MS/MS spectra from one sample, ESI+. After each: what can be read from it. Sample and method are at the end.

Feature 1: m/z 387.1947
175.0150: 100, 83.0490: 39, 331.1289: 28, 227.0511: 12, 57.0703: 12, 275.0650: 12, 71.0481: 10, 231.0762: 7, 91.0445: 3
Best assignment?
Tentative composition C21H27N2O5+. RT 1518 s.

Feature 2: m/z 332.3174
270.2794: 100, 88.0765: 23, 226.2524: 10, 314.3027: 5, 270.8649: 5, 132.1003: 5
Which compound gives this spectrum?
Ranked ion formulas (unconfirmed): C19H42NO3+ (score 0.79, explains 91%). Assuming C19H42NO3+: main product ions: 314.3027 C19H40NO2+, 270.2794 C17H36NO+, 226.2524 C15H32N+, 132.1003 C6H14NO2+, 88.0765 C4H10NO+. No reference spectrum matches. RT 1536 s.

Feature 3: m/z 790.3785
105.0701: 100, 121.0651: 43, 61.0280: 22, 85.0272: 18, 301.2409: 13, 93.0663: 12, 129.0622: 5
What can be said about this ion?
Tentative composition C44H56NO12+. Another ion of the same compound would help confirm this. RT 1461 s.
Peak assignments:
- 61.0280 C2H5O2+
- 85.0272 C4H5O2+
- 105.0701 C8H9+
- 121.0651 C8H9O+

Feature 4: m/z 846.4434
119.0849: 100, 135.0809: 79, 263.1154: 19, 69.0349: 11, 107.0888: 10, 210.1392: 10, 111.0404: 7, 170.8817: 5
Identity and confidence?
By mass alone: 135.0809 C9H11O+, 119.0849 C9H11+. Formula: undetermined. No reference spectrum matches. RT 1575 s.

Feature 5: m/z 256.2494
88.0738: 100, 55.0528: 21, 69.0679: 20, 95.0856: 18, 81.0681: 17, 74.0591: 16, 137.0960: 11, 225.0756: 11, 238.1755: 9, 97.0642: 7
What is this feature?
By mass alone: 55.0528 C4H7+. Formula: undetermined. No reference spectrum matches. RT 1546 s.

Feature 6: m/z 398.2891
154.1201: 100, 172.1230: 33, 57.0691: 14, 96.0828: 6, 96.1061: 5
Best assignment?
Tentative composition C22H40NO5+. A better scan would help confirm this. Much of the strong signal is not assigned to this ion. RT 1432 s.

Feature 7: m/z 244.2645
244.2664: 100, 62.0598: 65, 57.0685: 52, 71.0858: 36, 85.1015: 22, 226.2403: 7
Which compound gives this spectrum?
Ranked ion formulas (unconfirmed): C15H34NO+ (score 0.70, explains 91%). Assuming C15H34NO+: main product ions: 85.1015 C6H13+, 71.0858 C5H11+, 62.0598 C2H8NO+, 57.0685 C4H9+. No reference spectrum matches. RT 1508 s.

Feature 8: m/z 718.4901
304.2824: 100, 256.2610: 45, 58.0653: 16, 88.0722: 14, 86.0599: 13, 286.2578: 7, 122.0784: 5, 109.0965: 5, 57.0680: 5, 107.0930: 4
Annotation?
By mass alone: 86.0599 C4H8NO+, 58.0653 C3H8N+. Formula: undetermined. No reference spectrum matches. RT 1554 s.

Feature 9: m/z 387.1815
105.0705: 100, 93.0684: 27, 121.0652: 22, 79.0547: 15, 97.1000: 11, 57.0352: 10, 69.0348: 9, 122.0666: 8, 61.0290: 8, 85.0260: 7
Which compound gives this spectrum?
Tentative composition C22H27O6+. RT 1462 s.
Possible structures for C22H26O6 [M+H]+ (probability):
- Cc1ccc(C2OC3COC(c4ccc(C)cc4)OC3C(C(O)CO)O2)cc1 (34%)
- Cc1ccccc1C1(C)OC2COC(c3ccccc3)OC2C(C(O)CO)O1 (11%)
- Cc1ccc(C2OCC(C(O)C(O)C3COC(c4ccc(C)cc4)O3)O2)cc1 (6%)
- CC1(c2ccccc2)OC2COC(C)(c3ccccc3)OC2C(C(O)CO)O1 (5%)
- Cc1ccc(C2OCC(C3OC(c4ccc(C)cc4)OC3C(O)CO)O2)cc1 (4%)
- something else (40%)
Peak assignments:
- 61.0290 C2H5O2+
- 79.0547 C6H7+
- 93.0684 C7H9+
- 97.1000 C7H13+
- 105.0705 C8H9+
- 121.0652 C8H9O+

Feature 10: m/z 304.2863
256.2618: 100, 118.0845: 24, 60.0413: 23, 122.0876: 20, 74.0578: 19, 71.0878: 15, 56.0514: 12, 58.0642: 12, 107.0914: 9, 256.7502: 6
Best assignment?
By mass alone: 58.0642 C3H8N+. Ranked ion formulas (unconfirmed): C17H38NO3+ (score 0.24, explains 27%). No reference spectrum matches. RT 1571 s.

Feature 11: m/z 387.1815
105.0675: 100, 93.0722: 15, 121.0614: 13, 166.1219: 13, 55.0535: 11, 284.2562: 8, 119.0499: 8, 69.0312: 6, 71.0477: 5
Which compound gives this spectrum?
Composition C22H27O6+; not identified further. A better scan would help confirm this. Much of the strong signal is not assigned to this ion. RT 1464 s.

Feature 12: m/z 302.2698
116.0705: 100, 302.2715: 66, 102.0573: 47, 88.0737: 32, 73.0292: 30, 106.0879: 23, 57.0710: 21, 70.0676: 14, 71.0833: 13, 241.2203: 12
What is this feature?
By mass alone: 116.0705 C5H10NO2+, 73.0292 C3H5O2+. Formula: undetermined. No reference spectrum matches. RT 1560 s.

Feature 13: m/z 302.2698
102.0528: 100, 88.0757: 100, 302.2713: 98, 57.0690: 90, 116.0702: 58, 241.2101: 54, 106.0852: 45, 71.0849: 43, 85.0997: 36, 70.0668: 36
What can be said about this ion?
By mass alone: 116.0702 C5H10NO2+, 106.0852 C4H12NO2+, 88.0757 C4H10NO+, 85.0997 C6H13+, 71.0849 C5H11+, 57.0690 C4H9+. Formula: undetermined. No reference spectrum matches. RT 1558 s.

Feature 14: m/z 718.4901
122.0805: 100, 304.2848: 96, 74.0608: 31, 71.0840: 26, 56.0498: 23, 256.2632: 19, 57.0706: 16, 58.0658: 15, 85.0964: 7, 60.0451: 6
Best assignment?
By mass alone: 122.0805 C4H12NO3+, 74.0608 C3H8NO+, 71.0840 C5H11+, 60.0451 C2H6NO+, 58.0658 C3H8N+, 57.0706 C4H9+, 56.0498 C3H6N+. Ranked ion formulas (unconfirmed): C41H68NO9+ (score 0.25, explains 84%). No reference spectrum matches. RT 1528 s.

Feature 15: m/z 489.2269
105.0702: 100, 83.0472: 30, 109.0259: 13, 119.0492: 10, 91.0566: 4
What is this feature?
By mass alone: 105.0702 C8H9+. Ranked ion formulas (unconfirmed): C28H34NaO6+ (score 0.09, explains 92%). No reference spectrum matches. RT 1450 s.

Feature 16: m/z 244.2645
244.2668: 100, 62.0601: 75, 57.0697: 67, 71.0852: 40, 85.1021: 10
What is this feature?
Ranked ion formulas (unconfirmed): C15H34NO+ (score 0.90, explains 95%). Assuming C15H34NO+: main product ions: 85.1021 C6H13+, 71.0852 C5H11+, 62.0601 C2H8NO+, 57.0697 C4H9+. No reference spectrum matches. RT 1520 s.

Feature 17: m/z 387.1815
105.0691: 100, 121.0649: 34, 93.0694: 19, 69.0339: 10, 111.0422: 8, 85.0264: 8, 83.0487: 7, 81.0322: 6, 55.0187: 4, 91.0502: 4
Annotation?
Likely formula C22H26O6 ([M+H]+, ion C22H27O6+). RT 1450 s.
Possible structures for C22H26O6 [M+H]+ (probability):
- Cc1ccc(C2OC3COC(c4ccc(C)cc4)OC3C(C(O)CO)O2)cc1 (34%)
- Cc1ccccc1C1(C)OC2COC(c3ccccc3)OC2C(C(O)CO)O1 (11%)
- Cc1ccc(C2OCC(C(O)C(O)C3COC(c4ccc(C)cc4)O3)O2)cc1 (6%)
- CC1(c2ccccc2)OC2COC(C)(c3ccccc3)OC2C(C(O)CO)O1 (5%)
- Cc1ccc(C2OCC(C3OC(c4ccc(C)cc4)OC3C(O)CO)O2)cc1 (4%)
- something else (40%)
Peak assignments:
- 55.0187 C3H3O+
- 69.0339 C4H5O+
- 81.0322 C5H5O+
- 83.0487 C5H7O+
- 93.0694 C7H9+
- 105.0691 C8H9+
- 121.0649 C8H9O+

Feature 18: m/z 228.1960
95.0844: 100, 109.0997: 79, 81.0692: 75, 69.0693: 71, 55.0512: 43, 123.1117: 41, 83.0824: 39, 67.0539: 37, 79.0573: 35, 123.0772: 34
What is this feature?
Composition C13H26NO2+; not identified further. Class: Fatty Acyls. A better scan would help confirm this. RT 1372 s.
Peak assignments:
- 67.0539 C5H7+
- 69.0693 C5H9+
- 81.0692 C6H9+
- 95.0844 C7H11+
- 109.0997 C8H13+

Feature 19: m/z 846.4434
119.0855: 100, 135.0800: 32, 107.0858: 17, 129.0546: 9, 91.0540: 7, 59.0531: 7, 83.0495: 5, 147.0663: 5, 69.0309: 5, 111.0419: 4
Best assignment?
By mass alone: 119.0855 C9H11+, 107.0858 C8H11+, 91.0540 C7H7+. Formula: undetermined. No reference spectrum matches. RT 1547 s.

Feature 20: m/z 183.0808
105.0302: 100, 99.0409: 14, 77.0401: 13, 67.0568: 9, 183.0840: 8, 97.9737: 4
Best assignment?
Tentative composition C13H11O+. Much of the strong signal is not assigned to this ion. RT 1483 s.

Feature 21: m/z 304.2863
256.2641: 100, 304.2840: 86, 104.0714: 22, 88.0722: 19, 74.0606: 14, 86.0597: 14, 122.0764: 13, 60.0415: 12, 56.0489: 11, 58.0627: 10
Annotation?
By mass alone: 104.0714 C4H10NO2+, 86.0597 C4H8NO+, 74.0606 C3H8NO+, 56.0489 C3H6N+. Ranked ion formulas (unconfirmed): C17H38NO3+ (score 0.44, explains 48%). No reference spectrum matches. RT 1558 s.

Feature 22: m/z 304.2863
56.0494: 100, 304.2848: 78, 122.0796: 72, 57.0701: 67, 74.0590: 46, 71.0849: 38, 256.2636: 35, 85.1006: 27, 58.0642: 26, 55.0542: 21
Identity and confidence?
Likely formula C17H37NO3 ([M+H]+, ion C17H38NO3+). Class: Organonitrogen compounds. RT 1518 s.
Possible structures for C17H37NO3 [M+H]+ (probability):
- N,N-bis(2-hydroxyethyl)tridecan-1-amine oxide, CCCCCCCCCCCCC[N+]([O-])(CCO)CCO (49%)
- something else (51%)
Peak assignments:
- 55.0542 C4H7+
- 56.0494 C3H6N+
- 57.0701 C4H9+
- 58.0642 C3H8N+
- 71.0849 C5H11+
- 74.0590 C3H8NO+
- 85.1006 C6H13+
- 122.0796 C4H12NO3+
- 256.2636 C16H34NO+ loss of CH4O2
- 304.2848 C17H38NO3+ (precursor)

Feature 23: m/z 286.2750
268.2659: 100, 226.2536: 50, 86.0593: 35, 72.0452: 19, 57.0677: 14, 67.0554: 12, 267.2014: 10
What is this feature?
Precursor loses C2H4O2 to 226.2536. By mass alone: 86.0593 C4H8NO+, 72.0452 C3H6NO+. Formula: undetermined. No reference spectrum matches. RT 1555 s.

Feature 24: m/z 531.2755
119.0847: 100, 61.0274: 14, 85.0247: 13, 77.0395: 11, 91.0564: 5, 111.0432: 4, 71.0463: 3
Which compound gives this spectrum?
By mass alone: 119.0847 C9H11+, 77.0395 C6H5+, 61.0274 C2H5O2+. Formula: undetermined. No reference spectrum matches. RT 1552 s.

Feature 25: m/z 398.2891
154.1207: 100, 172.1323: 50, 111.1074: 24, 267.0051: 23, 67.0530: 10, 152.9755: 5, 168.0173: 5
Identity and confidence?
Composition C22H40NO5+; not identified further. A better scan would help confirm this. Much of the strong signal is not assigned to this ion. RT 1421 s.

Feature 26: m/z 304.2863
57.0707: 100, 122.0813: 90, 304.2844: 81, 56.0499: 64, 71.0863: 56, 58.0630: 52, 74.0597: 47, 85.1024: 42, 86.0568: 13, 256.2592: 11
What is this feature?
Tentatively N,N-bis(2-hydroxyethyl)tridecan-1-amine oxide, CCCCCCCCCCCCC[N+]([O-])(CCO)CCO or a related isomer (C17H37NO3, [M+H]+). RT 1520 s.
Possible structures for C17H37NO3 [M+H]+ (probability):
- N,N-bis(2-hydroxyethyl)tridecan-1-amine oxide, CCCCCCCCCCCCC[N+]([O-])(CCO)CCO (50%)
- CCCCCCCCCCCC(C)[N+]([O-])(CCO)CCO (in silico) (3%)
- something else (47%)
Peak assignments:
- 56.0499 C3H6N+
- 57.0707 C4H9+
- 71.0863 C5H11+
- 74.0597 C3H8NO+
- 122.0813 C4H12NO3+
- 304.2844 C17H38NO3+ (precursor)

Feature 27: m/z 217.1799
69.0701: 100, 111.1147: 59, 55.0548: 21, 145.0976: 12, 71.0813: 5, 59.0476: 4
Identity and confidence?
Likely formula C12H24O3 ([M+H]+, ion C12H25O3+). RT 1510 s.
Peak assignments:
- 55.0548 C4H7+
- 69.0701 C5H9+

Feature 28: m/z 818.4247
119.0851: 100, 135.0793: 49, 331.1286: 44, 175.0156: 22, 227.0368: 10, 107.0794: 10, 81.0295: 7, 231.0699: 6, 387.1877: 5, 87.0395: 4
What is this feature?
Tentative composition C46H56N7O7+. A better scan would help confirm this. RT 1521 s.
Peak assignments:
- 119.0851 C9H11+
- 135.0793 C9H11O+

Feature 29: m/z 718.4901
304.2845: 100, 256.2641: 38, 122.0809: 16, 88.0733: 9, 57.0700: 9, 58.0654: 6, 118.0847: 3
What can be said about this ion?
By mass alone: 122.0809 C4H12NO3+, 58.0654 C3H8N+, 57.0700 C4H9+. Ranked ion formulas (unconfirmed): C41H68NO9+ (score 0.45, explains 83%). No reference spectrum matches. RT 1541 s.

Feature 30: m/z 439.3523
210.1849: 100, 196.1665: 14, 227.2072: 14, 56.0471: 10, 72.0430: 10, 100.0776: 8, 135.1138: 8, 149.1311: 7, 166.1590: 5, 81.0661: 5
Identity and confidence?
Tentative composition C25H47N2O4+. A better scan would help confirm this. RT 1487 s.
Peak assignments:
- 72.0430 C3H6NO+
- 149.1311 C11H17+
- 166.1590 C11H20N+
- 210.1849 C13H24NO+

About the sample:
Organism: Vibrio cholerae
Acquired on: 6530A Q-TOF LC/MS
Sample: strain: O1 El Tor A1552 smooth variant; medium: Lysogeny Broth
Data set: Vibrio cholerae in planktonic and biofilm growth modes exposed to Ag nanoparticles
